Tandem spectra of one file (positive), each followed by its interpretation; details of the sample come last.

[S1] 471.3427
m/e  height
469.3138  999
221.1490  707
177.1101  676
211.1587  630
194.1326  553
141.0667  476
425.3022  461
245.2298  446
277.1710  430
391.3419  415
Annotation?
Neutral losses: C2H6O to 425.3022. Retention 7.3 min.

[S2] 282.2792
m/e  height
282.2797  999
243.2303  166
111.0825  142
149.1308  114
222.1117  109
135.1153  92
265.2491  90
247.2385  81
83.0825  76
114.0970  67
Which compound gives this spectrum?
Ion formula C18H36NO+; adduct and structure open. Retention 7.2 min.

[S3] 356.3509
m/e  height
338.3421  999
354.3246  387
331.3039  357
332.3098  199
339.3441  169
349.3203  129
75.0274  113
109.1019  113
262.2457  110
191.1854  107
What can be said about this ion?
Main product ions: 338.3421 C22H44NO+, 109.1019 C8H13+. Tentative composition C22H46NO2+. Some main peaks are unassigned, so the spectrum may be mixed. Retention 7.1 min.

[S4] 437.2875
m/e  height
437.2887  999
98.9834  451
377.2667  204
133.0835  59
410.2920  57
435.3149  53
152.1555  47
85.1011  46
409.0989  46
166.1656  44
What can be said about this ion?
Tentative composition C23H42NaO6+. This scan alone may not settle the call. Retention 7.3 min.

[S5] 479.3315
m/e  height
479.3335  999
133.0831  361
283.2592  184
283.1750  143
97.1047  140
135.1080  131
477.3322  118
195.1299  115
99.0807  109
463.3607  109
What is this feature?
Tentative composition C26H48NaO6+. This ion alone may not settle the call. Retention 7.3 min.

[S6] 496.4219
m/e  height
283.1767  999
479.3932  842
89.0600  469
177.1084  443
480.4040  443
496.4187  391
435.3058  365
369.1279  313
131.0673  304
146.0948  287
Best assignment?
Tentative composition C26H58NO7+. Retention 7.3 min.

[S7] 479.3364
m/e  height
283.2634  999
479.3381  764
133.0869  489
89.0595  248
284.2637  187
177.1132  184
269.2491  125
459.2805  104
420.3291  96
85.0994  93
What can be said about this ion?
Tentative composition C28H47O6+. Retention 7.3 min.
Structure candidates, most likely first: CC(C)(C)CC(C)(C)c1ccc(OCCOCCOCCOCCOCCOCCOCCO)cc1 as [M+H-2H2O]+ (4%); 1,4-bis[1-[2-(2-butoxyethoxy)ethoxy]prop-1-en-2-yl]benzene, CCCCOCCOCCOC=C(C)c1ccc(C(C)=COCCOCCOCCCC)cc1 as [M+H]+ (3%); C#CCOCCOCCOCCOCCOCCOc1ccc(CCCCCCCCC)cc1 as [M+H]+ (3%); not listed (90%)

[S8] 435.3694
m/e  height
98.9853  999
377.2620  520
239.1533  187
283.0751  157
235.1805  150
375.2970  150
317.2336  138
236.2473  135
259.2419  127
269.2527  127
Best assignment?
Ion formula C24H51O6+; adduct and structure open. This scan alone may not settle the call. Some main peaks are unassigned, so the spectrum may be mixed. Retention 7.3 min.

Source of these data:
Species: Homo sapiens
Mass spectrometer: maXis impact HD
Preparation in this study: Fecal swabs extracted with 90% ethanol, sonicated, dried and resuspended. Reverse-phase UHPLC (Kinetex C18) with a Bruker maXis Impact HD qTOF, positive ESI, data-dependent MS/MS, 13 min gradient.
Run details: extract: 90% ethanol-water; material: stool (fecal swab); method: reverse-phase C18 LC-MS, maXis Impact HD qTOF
Title: American Gut Phase 1 - Metabolomics
Keywords: human, stool, fecal, metabolome
